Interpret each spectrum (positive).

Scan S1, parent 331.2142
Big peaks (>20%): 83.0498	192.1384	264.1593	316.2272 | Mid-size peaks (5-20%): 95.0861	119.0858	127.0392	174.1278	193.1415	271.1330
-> Fragments with one fitting formula: 127.0392 C6H7O3+, 119.0858 C9H11+, 95.0861 C7H11+, 83.0498 C5H7O+. Observed at 495 s.

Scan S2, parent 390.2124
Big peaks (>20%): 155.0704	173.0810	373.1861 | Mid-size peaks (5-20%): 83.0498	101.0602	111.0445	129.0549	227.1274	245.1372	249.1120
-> Likely formula C18H28O8 ([M+NH4]+, ion C18H32NO8+). A better scan would help confirm this. Confidence 0.92. Observed at 523 s.
Annotated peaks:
m/z 373.1861 C18H29O8+ (NH3 lost)
m/z 173.0810 C8H13O4+
m/z 155.0704 C8H11O3+
m/z 129.0549 C6H9O3+
m/z 111.0445 C6H7O2+
m/z 101.0602 C5H9O2+
m/z 83.0498 C5H7O+
Candidates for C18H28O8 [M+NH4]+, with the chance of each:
O=C1CCCCC(=O)OCCOC(=O)CCCCC(=O)OCCCCO1 (in silico) 10%
not listed 90%

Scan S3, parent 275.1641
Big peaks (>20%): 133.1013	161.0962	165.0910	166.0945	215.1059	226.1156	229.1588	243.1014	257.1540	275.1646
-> Ion formula C17H23O3+; adduct and structure open. Confidence 0.94. Observed at 541 s.
Annotated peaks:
m/z 275.1646 C17H23O3+ precursor
m/z 257.1540 C17H21O2+ (H2O lost)
m/z 229.1588 C16H21O+ (CH2O2 lost)
m/z 165.0910 C10H13O2+
m/z 161.0962 C11H13O+
m/z 133.1013 C10H13+

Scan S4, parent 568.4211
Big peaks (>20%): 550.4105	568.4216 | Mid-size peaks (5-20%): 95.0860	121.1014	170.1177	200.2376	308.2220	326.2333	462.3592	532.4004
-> Ion formula C32H58NO7+; adduct and structure open. Confidence 0.97. Observed at 544 s.
Annotated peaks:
m/z 568.4216 C32H58NO7+ precursor
m/z 532.4004 C32H54NO5+ (2 H2O lost)
m/z 462.3592 C28H48NO4+
m/z 326.2333 C18H32NO4+
m/z 200.2376 C13H30N+
m/z 170.1177 C9H16NO2+
m/z 121.1014 C9H13+
m/z 95.0860 C7H11+

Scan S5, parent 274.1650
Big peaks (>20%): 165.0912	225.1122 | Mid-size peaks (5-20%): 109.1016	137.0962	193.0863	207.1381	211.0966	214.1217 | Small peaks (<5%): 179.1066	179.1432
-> Best ion formula, uncertain: C13H24NO5+. Confidence 0.83. Observed at 546 s.
Annotated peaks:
m/z 225.1122 C12H17O4+ (CH7NO lost)
m/z 211.0966 C11H15O4+ (C2H9NO lost)
m/z 193.0863 C11H13O3+ (C2H11NO2 lost)
m/z 179.1432 C12H19O+ (CH5NO4 lost)
m/z 179.1066 C11H15O2+ (C2H9NO3 lost)
m/z 165.0912 C10H13O2+
m/z 137.0962 C9H13O+
m/z 109.1016 C8H13+

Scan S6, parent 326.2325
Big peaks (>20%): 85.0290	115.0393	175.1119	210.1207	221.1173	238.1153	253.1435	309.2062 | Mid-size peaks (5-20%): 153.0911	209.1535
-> Best ion formula, uncertain: C18H32NO4+. Confidence 0.82. Observed at 617 s.
Annotated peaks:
m/z 309.2062 C18H29O4+ (NH3 lost)
m/z 253.1435 C14H21O4+ (C4H11N lost)
m/z 209.1535 C13H21O2+
m/z 175.1119 C12H15O+
m/z 153.0911 C9H13O2+
m/z 115.0393 C5H7O3+
m/z 85.0290 C4H5O2+

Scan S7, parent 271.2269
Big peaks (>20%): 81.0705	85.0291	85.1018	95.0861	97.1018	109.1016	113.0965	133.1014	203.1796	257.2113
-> Likely formula C16H30O3 ([M+H]+, ion C16H31O3+). Confidence 0.89. Observed at 644 s.
Annotated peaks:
m/z 257.2113 C15H29O3+ (CH2 lost)
m/z 203.1796 C15H23+ (CH8O3 lost)
m/z 133.1014 C10H13+
m/z 113.0965 C7H13O+
m/z 109.1016 C8H13+
m/z 97.1018 C7H13+
m/z 95.0861 C7H11+
m/z 85.1018 C6H13+
m/z 85.0291 C4H5O2+
m/z 81.0705 C6H9+
Candidates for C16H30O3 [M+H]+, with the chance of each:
methyl 9-oxopentadecanoate, CCCCCCC(=O)CCCCCCCC(=O)OC 15%
not listed 85%

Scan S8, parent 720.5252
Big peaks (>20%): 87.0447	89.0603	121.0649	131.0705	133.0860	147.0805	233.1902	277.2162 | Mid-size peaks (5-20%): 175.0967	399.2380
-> Likely formula C38H70O11 ([M+NH4]+, ion C38H74NO11+). Confidence 0.93. Observed at 654 s.
Annotated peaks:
m/z 233.1902 C16H25O+
m/z 175.0967 C8H15O4+
m/z 147.0805 C10H11O+
m/z 131.0705 C6H11O3+
m/z 121.0649 C8H9O+
m/z 87.0447 C4H7O2+

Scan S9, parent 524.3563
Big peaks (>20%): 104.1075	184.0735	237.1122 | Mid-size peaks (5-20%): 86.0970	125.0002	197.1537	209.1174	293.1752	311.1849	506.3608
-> Fragments with one fitting formula: 104.1075 C5H14NO+, 86.0970 C5H12N+. Observed at 655 s.

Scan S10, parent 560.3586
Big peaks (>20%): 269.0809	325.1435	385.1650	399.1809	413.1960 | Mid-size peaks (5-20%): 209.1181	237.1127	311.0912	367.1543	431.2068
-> Likely formula C32H46O7 ([M+NH4]+, ion C32H50NO7+). Much of the strong signal is not assigned to this ion. Observed at 661 s.

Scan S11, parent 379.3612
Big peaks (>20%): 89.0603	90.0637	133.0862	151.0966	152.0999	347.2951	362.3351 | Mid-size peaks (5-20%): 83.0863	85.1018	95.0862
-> Likely formula C21H44O4 ([M+NH4]+, ion C21H48NO4+). What was isolated is the M+1 isotope of that ion. Confidence 0.79. Observed at 695 s.

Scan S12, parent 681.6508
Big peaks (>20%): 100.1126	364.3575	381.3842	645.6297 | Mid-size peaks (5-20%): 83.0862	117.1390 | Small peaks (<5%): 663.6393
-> Ion formula C42H85N2O4+; adduct and structure open. Confidence 1.00. Observed at 752 s.
Annotated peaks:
m/z 645.6297 C42H81N2O2+ (2 H2O lost)
m/z 117.1390 C6H17N2+
m/z 100.1126 C6H14N+
m/z 83.0862 C6H11+

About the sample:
Source given for the study: environmental samples
Mass spectrometer: Q Exactive
Material: seawater dissolved organic matter
Extract: solid-phase extraction, PPL cartridge
Setting: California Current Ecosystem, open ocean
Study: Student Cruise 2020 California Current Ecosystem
